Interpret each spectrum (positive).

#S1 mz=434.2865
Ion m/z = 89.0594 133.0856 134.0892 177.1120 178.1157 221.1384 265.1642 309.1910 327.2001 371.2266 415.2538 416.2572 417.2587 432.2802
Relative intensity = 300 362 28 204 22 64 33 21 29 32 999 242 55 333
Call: Low-mass fragments fit 89.0594 C4H9O2+. No formula scored well. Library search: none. RT 170 s.

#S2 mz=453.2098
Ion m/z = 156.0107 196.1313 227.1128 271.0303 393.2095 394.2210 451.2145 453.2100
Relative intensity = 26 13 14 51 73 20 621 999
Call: Ion formula C18H38KO10+; adduct and structure open. Another ion of the same compound would help confirm this. RT 171 s.

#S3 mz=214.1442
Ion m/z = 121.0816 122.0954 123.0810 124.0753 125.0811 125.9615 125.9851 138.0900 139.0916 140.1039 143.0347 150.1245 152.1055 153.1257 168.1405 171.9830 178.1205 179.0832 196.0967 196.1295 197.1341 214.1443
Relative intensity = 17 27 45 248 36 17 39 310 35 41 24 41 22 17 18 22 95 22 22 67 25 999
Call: Mass differences fit C3H9NO2 to 123.0810. Ion formula C11H20NO3+; adduct and structure open. This scan alone may not settle the call. RT 171 s.

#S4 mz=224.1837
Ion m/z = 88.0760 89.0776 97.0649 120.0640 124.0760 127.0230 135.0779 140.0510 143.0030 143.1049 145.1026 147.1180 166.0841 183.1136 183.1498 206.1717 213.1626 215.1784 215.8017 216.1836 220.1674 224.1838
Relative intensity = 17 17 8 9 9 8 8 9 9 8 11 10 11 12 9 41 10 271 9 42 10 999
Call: Mass differences fit H2O to 206.1717. No formula scored well. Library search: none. RT 174 s.

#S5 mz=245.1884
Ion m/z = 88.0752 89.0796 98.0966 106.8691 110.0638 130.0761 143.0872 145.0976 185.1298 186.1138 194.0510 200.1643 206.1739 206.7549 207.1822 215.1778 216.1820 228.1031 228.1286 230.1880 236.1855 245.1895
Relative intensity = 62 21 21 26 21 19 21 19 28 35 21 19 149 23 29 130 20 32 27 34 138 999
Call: Mass differences fit CH2O to 215.1778, C3H9N to 186.1138. No formula scored well. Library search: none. RT 175 s.

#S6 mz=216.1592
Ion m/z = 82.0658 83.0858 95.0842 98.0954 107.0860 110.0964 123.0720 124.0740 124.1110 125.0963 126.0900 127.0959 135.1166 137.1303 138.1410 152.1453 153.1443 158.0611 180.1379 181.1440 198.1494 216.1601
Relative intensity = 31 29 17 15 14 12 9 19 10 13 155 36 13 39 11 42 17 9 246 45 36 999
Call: Mass differences fit H2O to 198.1494, 2 H2O to 180.1379. Ion formula C11H22NO3+; adduct and structure open. This scan alone may not settle the call. RT 177 s.

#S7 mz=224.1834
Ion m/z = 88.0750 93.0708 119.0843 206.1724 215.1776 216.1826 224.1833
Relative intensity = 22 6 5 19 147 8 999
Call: Mass differences fit H2O to 206.1724. No formula scored well. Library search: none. RT 178 s.

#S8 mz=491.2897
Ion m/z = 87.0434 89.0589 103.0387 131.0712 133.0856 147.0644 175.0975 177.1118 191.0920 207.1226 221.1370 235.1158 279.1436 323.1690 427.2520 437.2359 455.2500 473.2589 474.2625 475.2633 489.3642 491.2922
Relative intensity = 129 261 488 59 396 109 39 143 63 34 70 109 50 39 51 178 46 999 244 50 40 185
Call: Low-mass fragments fit 103.0387 C4H7O3+, 89.0589 C4H9O2+, 87.0434 C4H7O2+. No formula scored well. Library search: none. RT 179 s.

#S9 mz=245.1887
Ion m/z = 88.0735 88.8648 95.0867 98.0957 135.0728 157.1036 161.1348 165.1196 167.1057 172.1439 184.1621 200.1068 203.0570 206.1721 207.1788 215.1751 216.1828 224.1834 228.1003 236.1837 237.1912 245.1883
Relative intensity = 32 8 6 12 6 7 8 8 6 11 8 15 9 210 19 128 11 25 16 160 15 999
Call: No formula scored well. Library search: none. RT 179 s.

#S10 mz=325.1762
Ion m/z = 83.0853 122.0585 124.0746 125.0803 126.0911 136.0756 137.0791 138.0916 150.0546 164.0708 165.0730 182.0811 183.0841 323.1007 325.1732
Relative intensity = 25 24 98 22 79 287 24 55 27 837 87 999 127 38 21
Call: Tentative composition C16H25N2O5+. Another ion of the same compound would help confirm this. RT 179 s.

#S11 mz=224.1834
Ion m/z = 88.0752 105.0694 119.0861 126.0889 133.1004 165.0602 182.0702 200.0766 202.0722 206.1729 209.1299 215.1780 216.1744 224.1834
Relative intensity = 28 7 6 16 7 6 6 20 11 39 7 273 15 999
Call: Mass differences fit H2O to 206.1729. No formula scored well. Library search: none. RT 180 s.

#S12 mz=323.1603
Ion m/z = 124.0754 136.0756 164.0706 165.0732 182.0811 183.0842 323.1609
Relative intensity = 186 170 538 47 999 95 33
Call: Fragments: 182.0811 C9H12NO3+, 164.0706 C9H10NO2+. Tentative composition C16H23N2O5+. RT 180 s.

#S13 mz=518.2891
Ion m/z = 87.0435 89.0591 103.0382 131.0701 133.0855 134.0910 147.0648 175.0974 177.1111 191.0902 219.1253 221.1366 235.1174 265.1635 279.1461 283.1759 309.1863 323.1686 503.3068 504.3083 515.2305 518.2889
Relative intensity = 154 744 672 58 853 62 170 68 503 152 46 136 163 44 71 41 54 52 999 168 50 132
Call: Low-mass fragments fit 103.0382 C4H7O3+, 89.0591 C4H9O2+, 87.0435 C4H7O2+. No formula scored well. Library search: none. RT 183 s.

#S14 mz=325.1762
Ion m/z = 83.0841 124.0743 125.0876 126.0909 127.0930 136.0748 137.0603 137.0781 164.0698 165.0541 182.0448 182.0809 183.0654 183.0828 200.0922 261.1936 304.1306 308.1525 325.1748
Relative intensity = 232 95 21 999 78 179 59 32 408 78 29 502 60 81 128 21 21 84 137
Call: Tentative composition C16H25N2O5+. RT 185 s.

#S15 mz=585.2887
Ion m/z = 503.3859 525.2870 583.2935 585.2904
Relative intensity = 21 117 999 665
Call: Tentative composition C24H50KO13+. Another ion of the same compound would help confirm this. RT 186 s.

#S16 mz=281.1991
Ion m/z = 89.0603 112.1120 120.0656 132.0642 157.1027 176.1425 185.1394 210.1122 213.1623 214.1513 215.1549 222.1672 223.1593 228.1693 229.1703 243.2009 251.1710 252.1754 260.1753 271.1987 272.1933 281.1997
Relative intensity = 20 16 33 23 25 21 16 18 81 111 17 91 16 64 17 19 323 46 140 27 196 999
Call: Low-mass fragments fit 112.1120 C7H14N+, 89.0603 C4H9O2+. No formula scored well. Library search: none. RT 188 s.

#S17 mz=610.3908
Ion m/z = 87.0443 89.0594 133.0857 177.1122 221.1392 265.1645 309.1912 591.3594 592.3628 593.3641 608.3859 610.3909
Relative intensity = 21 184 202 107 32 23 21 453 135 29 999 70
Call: Low-mass fragments fit 89.0594 C4H9O2+. No formula scored well. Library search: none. RT 190 s.

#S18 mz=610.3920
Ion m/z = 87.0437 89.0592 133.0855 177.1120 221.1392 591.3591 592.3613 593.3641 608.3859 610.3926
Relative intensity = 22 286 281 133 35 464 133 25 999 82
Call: Tentatively HO-PEG13-OH, OCCOCCOCCOCCOCCOCCOCCOCCOCCOCCOCCOCCOCCO (C26H54O14, [M+NH4]+). The selected precursor is its M+2 isotope peak. RT 191 s.

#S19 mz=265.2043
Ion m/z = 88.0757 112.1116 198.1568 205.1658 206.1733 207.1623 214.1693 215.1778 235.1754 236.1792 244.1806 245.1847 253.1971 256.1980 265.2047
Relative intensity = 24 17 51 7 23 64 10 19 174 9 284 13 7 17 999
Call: Low-mass fragments fit 88.0757 C4H10NO+. No formula scored well. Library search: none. RT 194 s.

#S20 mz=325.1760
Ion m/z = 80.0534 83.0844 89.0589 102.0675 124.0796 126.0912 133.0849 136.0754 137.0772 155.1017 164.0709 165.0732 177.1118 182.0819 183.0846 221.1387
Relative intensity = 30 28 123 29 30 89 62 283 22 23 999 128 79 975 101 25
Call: Tentative composition C16H25N2O5+. Another ion of the same compound would help confirm this. RT 195 s.

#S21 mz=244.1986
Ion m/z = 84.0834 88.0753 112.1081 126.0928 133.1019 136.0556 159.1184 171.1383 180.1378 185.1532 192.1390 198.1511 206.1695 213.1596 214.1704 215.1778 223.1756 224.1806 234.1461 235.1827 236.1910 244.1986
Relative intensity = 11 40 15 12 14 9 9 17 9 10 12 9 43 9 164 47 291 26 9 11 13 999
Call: No formula scored well. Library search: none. RT 197 s.

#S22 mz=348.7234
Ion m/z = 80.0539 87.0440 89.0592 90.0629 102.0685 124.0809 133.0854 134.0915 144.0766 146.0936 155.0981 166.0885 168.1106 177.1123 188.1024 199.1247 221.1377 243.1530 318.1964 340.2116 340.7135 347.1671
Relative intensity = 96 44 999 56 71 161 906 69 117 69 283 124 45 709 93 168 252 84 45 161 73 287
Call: Low-mass fragments fit 144.0766 C5H10N3O2+, 89.0592 C4H9O2+. No formula scored well. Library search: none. RT 197 s.

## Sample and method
Species: Homo sapiens
Acquired on: maXis impact HD
Study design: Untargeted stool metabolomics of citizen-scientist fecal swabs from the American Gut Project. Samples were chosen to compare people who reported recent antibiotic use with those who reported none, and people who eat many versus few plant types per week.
Extract: 90% ethanol-water
Method: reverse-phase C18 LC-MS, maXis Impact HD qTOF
Material: stool (fecal swab)
Title: American Gut Phase 1 - Metabolomics
